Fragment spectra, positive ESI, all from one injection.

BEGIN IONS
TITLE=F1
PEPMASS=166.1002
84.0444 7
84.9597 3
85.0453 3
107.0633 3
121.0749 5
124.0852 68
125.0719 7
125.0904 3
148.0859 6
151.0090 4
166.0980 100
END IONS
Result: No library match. No formula scored well. Low-mass fragments fit 125.0719 C6H9N2O+. Eluted at 468 s.

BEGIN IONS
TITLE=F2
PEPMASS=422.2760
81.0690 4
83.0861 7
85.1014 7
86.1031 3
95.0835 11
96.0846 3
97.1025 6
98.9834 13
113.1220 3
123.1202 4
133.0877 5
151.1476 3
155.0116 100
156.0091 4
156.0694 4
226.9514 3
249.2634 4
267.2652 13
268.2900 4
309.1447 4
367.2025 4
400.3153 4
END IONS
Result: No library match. No formula scored well. Low-mass fragments fit 97.1025 C7H13+, 85.1014 C6H13+, 83.0861 C6H11+. Eluted at 470 s.

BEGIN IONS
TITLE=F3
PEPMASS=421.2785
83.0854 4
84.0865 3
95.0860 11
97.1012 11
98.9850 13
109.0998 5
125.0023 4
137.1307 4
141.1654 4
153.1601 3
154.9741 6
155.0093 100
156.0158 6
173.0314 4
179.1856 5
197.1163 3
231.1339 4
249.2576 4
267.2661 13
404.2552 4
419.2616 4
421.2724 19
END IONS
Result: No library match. Formula candidates: C20H38N4NaO4+, score 0.11. Low-mass fragments fit 97.1012 C7H13+, 95.0860 C7H11+. Eluted at 474 s.

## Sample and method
Mass spectrometer: impact
Study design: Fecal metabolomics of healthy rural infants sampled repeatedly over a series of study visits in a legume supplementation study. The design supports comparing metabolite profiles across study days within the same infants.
Run type: blank
Method: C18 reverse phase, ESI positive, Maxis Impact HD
Study: Malawi Legume Study
